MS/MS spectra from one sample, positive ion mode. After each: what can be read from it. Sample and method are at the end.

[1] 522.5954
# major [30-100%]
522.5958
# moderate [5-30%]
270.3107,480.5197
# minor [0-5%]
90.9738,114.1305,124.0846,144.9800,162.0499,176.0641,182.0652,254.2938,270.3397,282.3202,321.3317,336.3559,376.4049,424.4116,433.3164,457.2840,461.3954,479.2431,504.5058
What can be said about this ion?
Best ion formula, uncertain: C36H76N+. A better scan would help confirm this. tR 696 s.

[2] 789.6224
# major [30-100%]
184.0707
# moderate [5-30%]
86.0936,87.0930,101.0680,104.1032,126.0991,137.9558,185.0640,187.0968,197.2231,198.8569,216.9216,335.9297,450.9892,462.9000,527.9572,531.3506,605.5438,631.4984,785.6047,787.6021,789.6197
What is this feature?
Best ion formula, uncertain: C44H87NO8P+. The selected precursor is its M+1 isotope peak. tR 698 s.

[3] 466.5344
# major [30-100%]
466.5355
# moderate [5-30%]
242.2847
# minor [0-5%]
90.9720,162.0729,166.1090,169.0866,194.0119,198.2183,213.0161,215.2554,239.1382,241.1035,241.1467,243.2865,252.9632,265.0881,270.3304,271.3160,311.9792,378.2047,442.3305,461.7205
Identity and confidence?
Best ion formula, uncertain: C32H68N+. tR 706 s.

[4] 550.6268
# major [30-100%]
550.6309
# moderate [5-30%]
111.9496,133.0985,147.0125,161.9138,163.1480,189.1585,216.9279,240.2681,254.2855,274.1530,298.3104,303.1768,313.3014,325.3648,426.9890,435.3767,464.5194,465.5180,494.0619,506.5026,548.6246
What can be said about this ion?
Best ion formula, uncertain: C38H80N+. A better scan would help confirm this. Much of the strong signal is not assigned to this ion. tR 707 s.

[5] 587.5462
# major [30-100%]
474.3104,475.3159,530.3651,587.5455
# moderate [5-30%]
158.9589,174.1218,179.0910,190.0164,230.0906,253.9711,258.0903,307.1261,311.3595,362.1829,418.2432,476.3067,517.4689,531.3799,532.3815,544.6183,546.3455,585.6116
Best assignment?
Best ion formula, uncertain: C36H72N2NaO2+. Another ion of the same compound would help confirm this. Much of the strong signal is not assigned to this ion. tR 713 s.

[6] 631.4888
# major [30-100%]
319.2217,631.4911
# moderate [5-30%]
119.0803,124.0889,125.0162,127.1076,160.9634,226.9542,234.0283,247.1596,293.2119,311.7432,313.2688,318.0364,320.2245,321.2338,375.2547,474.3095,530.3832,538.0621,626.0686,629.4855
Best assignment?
Best ion formula, uncertain: C37H68NaO6+. Another ion of the same compound would help confirm this. tR 714 s.

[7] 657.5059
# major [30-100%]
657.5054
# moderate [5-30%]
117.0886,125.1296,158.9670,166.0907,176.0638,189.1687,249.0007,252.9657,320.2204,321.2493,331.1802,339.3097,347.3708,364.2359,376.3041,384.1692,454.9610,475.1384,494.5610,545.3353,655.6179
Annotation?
Best ion formula, uncertain: C39H70NaO6+. Another ion of the same compound would help confirm this. tR 714 s.

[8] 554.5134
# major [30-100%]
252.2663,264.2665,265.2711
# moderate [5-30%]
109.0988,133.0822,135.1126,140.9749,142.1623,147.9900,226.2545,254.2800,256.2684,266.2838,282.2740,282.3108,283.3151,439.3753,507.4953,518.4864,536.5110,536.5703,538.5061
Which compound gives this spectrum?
Likely formula C34H67NO4 ([M+H]+, ion C34H68NO4+). Likely class: Sphingolipids. Estimated probability 0.81. tR 716 s.
Peak assignments: m/z 252.2663 C17H34N+; m/z 264.2665 C18H34N+; m/z 266.2838 C18H36N+; m/z 439.3753 C27H51O4+

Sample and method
Source given for the study: Homo sapiens
MS platform: maXis
Preparation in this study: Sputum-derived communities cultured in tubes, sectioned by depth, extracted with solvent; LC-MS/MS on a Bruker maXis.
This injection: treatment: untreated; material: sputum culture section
Title: 3D WinCF Tubes
Tags: cystic fibrosis
